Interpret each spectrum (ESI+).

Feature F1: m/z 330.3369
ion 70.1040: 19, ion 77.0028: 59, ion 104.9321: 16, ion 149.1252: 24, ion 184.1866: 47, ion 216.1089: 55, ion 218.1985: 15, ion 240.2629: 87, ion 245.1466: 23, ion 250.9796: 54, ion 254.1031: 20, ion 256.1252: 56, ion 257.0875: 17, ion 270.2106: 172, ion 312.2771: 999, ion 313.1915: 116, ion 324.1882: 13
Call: Ion formula probably C20H44NO2+. Much of the strong signal is not assigned to this ion. Observed at 1680 s.

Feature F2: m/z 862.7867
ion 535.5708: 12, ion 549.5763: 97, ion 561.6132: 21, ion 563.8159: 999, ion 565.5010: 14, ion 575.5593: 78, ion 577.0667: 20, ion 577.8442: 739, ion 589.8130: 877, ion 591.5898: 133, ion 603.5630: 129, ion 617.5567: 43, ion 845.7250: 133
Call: The ion is C54H104NO6+. This scan alone may not settle the call. Much of the strong signal is not assigned to this ion. Observed at 1680 s.

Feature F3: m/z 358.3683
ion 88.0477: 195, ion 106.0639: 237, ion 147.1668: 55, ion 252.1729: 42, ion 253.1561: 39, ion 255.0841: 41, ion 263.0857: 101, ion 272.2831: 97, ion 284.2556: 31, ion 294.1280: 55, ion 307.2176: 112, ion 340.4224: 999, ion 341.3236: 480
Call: Ion formula probably C22H48NO2+. Observed at 1682 s.

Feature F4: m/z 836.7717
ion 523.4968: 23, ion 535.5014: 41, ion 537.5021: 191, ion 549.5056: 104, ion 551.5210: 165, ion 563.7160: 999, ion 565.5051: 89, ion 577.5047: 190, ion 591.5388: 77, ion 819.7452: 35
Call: Ion formula probably C52H102NO6+. Observed at 1685 s.

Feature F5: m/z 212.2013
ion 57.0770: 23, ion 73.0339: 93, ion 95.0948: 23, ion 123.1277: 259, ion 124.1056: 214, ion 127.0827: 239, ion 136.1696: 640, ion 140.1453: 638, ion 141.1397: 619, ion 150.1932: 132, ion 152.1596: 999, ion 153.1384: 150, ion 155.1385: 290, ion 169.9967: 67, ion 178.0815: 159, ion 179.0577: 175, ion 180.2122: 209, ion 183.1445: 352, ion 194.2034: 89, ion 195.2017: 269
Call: Ion formula probably C13H26NO+. Much of the strong signal is not assigned to this ion. Observed at 1685 s.

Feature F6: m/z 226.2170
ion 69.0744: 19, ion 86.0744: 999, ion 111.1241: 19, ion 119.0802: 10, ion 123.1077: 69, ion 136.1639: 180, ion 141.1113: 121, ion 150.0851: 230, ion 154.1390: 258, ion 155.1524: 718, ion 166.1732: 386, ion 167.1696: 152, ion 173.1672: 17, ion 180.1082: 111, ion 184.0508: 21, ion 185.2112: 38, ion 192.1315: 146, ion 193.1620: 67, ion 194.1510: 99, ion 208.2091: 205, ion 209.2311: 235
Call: Ion formula probably C14H28NO+. This scan alone may not settle the call. Much of the strong signal is not assigned to this ion. Observed at 1685 s.

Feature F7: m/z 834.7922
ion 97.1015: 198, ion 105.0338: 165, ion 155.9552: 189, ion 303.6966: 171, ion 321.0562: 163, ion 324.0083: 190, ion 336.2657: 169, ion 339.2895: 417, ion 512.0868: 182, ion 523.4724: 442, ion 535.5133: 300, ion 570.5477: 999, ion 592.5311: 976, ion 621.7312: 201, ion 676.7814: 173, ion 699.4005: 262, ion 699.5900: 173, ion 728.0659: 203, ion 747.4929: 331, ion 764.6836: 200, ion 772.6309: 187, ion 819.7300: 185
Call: Ion formula probably C53H104NO5+. Observed at 1690 s.

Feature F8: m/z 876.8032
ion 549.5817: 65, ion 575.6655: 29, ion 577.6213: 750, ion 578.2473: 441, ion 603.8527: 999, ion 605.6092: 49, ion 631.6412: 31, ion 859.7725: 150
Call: Ion formula probably C55H106NO6+. Much of the strong signal is not assigned to this ion. Observed at 1691 s.

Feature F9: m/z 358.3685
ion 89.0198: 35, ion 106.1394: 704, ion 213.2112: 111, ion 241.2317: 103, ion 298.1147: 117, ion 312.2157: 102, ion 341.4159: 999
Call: The ion is C22H48NO2+. Much of the strong signal is not assigned to this ion. Observed at 1692 s.

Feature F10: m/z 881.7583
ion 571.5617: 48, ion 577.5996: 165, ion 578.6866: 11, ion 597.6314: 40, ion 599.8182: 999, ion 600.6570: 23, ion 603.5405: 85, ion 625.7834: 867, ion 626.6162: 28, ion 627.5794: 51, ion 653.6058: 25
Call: The ion is C55H102NaO6+. This scan alone may not settle the call. Much of the strong signal is not assigned to this ion. Observed at 1692 s.

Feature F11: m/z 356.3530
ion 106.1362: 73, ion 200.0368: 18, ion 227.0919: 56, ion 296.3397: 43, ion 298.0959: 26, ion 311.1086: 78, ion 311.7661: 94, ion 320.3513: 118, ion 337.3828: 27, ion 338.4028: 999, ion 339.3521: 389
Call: The ion is C22H46NO2+. Much of the strong signal is not assigned to this ion. Observed at 1695 s.

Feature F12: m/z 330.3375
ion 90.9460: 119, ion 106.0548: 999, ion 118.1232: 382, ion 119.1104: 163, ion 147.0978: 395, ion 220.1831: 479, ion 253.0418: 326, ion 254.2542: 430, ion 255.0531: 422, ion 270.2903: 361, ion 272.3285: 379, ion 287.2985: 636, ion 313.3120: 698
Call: The ion is C20H44NO2+. Much of the strong signal is not assigned to this ion. Observed at 1699 s.

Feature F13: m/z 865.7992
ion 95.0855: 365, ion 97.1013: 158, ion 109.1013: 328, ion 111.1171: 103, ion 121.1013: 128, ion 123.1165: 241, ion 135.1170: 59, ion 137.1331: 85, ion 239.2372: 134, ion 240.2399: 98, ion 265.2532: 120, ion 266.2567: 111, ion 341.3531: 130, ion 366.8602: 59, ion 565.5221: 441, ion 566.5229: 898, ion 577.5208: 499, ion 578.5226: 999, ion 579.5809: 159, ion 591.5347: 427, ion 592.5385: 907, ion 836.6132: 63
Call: Ion formula probably C53H105N2O6+. This scan alone may not settle the call. Observed at 1700 s.
Annotated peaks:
  591.5347 = C38H71O4+
  577.5208 = C37H69O4+
  565.5221 = C36H69O4+
  341.3531 = C21H45N2O+
  265.2532 = C18H33O+
  239.2372 = C16H31O+
  137.1331 = C10H17+
  135.1170 = C10H15+
  123.1165 = C9H15+
  121.1013 = C9H13+
  111.1171 = C8H15+
  109.1013 = C8H13+
  97.1013 = C7H13+
  95.0855 = C7H11+

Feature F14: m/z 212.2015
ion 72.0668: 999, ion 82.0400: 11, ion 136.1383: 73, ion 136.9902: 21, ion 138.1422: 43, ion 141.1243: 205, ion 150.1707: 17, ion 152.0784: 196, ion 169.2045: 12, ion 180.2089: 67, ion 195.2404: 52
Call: Ion formula probably C13H26NO+. This scan alone may not settle the call. Much of the strong signal is not assigned to this ion. Observed at 1701 s.

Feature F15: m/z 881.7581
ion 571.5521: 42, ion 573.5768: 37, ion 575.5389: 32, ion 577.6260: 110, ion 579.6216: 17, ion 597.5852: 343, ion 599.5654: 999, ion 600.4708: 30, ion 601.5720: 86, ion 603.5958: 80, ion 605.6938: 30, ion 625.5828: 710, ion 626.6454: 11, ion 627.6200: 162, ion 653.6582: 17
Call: The ion is C55H102NaO6+. This scan alone may not settle the call. Observed at 1702 s.

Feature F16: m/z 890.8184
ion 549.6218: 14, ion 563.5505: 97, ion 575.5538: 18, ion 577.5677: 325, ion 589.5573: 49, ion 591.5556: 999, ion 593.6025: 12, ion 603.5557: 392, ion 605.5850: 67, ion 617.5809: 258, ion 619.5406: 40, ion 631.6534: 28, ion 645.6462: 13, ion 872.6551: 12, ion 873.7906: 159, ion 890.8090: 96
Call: Ion formula probably C56H108NO6+. Observed at 1704 s.

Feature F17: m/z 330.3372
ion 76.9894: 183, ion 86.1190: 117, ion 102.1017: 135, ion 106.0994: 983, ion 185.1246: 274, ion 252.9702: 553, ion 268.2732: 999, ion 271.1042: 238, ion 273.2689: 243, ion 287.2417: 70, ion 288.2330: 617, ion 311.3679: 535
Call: Ion formula probably C20H44NO2+. Much of the strong signal is not assigned to this ion. Observed at 1708 s.

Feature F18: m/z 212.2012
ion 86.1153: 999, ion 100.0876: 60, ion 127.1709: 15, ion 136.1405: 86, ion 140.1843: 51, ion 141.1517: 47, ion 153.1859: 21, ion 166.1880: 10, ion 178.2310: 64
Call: Ion formula probably C13H26NO+. Much of the strong signal is not assigned to this ion. Observed at 1708 s.

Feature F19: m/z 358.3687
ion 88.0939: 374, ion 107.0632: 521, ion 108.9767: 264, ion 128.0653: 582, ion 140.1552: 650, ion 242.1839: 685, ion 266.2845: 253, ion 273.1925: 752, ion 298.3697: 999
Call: Ion formula probably C22H48NO2+. Much of the strong signal is not assigned to this ion. Observed at 1710 s.

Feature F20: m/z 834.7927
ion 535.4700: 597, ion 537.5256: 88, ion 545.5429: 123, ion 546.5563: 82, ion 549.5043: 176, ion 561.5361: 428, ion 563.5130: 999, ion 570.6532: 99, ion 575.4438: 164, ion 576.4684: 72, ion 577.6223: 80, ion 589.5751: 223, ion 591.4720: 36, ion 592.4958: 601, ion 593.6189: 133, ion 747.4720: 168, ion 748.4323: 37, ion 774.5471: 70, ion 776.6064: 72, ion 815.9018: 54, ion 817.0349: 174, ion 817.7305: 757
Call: Ion formula probably C53H104NO5+. This scan alone may not settle the call. Much of the strong signal is not assigned to this ion. Observed at 1711 s.

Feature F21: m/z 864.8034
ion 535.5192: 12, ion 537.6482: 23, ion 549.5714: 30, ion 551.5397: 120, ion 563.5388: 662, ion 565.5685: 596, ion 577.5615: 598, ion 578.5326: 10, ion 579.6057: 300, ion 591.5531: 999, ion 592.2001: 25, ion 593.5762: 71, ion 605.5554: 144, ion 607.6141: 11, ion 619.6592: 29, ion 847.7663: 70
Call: The ion is C54H106NO6+. This scan alone may not settle the call. Observed at 1713 s.

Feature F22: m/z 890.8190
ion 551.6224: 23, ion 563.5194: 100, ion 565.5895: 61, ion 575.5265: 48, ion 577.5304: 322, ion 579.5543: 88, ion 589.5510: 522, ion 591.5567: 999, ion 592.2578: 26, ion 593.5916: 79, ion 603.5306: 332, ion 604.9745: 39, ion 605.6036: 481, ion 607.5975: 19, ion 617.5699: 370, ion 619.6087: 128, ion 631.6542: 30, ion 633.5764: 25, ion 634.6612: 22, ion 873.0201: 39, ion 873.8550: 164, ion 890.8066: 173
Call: Ion formula probably C56H108NO6+. Observed at 1714 s.

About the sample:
Species: Homo sapiens
Acquired on: LTQ Orbitrap Velos
Treatment: viral protein orf9b plasmid
Material: cells
Time: 48 h
Strain: HEK293T
Title: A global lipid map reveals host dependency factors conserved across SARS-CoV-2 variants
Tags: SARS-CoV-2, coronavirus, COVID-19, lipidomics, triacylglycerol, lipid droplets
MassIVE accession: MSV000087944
